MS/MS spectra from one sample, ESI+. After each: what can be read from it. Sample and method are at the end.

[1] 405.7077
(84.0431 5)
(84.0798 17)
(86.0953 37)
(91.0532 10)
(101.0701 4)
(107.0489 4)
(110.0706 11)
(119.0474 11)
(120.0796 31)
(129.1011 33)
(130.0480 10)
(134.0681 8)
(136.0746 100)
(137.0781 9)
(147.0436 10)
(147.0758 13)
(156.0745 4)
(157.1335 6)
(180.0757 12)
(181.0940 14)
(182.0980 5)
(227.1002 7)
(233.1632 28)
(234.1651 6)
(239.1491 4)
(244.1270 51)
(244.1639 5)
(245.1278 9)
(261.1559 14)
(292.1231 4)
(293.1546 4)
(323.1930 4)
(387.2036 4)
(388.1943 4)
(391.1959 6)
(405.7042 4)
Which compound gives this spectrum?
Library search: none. No formula scored well. By mass alone: 86.0953 C5H12N+, 84.0798 C5H10N+. Possible markers: 86.0953 (leucine or isoleucine immonium), 84.0798 (lysine or pipecolate immonium). Observed at 134 s.

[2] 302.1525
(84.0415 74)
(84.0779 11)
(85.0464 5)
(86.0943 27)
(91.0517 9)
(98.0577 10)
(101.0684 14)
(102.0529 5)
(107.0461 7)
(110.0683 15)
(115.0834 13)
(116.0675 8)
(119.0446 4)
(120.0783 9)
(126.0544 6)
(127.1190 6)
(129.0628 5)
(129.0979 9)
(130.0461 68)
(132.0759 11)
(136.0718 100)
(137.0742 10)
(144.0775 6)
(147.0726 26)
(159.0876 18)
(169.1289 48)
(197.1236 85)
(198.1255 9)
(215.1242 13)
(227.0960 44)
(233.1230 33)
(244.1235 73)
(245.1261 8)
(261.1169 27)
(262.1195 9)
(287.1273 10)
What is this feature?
Tentative composition C16H20N3O3+. A better scan would help confirm this. Some main peaks are unassigned, so the spectrum may be mixed. Observed at 134 s.

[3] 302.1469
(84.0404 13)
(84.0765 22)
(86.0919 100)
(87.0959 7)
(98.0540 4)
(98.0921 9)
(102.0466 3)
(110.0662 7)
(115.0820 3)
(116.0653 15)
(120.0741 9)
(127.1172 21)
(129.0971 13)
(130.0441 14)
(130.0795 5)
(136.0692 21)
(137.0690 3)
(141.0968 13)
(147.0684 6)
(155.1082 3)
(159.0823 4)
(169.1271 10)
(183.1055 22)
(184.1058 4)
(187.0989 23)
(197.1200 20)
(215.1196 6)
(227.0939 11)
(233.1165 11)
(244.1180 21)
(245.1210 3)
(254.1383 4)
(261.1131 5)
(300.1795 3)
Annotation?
Tentative composition C16H20N3O3+. A better scan would help confirm this. Some main peaks are unassigned, so the spectrum may be mixed. Observed at 135 s.

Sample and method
Species named by the depositors: Escherichia coli
MS platform: maXis 4G
Material: culture supernatant
Extract: solid-phase extraction, methanol eluate
Medium: tryptic soy broth
Study: AMG Bloom Attack
